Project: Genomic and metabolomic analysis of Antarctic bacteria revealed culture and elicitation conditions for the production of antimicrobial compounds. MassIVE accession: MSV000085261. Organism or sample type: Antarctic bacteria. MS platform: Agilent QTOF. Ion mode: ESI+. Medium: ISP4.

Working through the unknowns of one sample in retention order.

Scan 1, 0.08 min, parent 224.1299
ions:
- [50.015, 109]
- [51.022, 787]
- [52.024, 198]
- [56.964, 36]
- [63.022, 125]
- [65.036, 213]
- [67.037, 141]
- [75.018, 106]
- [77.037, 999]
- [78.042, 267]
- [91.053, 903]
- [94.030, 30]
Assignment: Formula candidates: C9H22NO3S+, score 0.50.

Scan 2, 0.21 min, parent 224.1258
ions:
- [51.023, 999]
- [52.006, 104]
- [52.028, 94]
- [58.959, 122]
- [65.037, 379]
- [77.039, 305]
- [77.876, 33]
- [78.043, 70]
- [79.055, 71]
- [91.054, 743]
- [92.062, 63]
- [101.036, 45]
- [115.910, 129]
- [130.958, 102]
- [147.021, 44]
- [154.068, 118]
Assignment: Composition C12H18NO3+; not identified further. This scan alone may not settle the call.

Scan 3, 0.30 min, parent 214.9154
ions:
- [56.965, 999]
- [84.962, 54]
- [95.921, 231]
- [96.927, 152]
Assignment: Likely inorganic or metal-containing ion.

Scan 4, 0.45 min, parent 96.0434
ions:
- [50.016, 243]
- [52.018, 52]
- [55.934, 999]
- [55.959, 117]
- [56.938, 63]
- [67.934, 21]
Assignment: Ion formula probably C5H6NO+. Some main peaks are unassigned, so the spectrum may be mixed.

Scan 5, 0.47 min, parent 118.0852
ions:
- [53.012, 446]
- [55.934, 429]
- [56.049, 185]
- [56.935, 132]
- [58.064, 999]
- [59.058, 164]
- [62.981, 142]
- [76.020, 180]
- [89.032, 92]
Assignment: Composition C5H12NO2+; not identified further. This scan alone may not settle the call. Some main peaks are unassigned, so the spectrum may be mixed.

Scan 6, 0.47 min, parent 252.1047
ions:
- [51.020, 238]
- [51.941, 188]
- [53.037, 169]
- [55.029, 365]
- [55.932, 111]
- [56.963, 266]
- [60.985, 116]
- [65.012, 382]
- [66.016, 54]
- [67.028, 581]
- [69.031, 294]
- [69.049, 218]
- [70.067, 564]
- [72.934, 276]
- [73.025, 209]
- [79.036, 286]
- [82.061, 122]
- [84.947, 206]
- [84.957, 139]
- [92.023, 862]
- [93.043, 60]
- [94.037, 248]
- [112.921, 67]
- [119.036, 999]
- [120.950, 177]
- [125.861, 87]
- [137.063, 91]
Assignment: Low-mass fragments fit 67.028 C3H3N2+, 55.029 C2H3N2+.

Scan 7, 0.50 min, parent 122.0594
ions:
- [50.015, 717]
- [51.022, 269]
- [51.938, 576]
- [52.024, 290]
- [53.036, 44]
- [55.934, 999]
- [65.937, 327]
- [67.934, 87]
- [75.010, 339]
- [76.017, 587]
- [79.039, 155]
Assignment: Likely formula C7H7NO ([M+H]+, ion C7H8NO+). Some main peaks are unassigned, so the spectrum may be mixed.

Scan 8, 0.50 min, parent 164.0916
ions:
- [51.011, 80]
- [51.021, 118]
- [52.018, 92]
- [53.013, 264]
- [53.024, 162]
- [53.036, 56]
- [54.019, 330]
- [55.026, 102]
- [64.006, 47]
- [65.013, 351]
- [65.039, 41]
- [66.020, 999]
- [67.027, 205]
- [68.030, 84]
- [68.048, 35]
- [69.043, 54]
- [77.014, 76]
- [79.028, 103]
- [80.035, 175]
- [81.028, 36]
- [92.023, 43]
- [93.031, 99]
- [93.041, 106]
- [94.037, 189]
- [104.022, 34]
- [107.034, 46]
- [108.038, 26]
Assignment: Fragments: 67.027 C3H3N2+, 65.013 C3HN2+, 53.013 C2HN2+, 51.021 C4H3+. Likely 6-dimethylaminopurine, CN(C)c1ncnc2nc[nH]c12 (C7H9N5, [M+H]+).
Chance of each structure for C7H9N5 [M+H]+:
  6-dimethylaminopurine, CN(C)c1ncnc2nc[nH]c12 86%
  none of these 14%
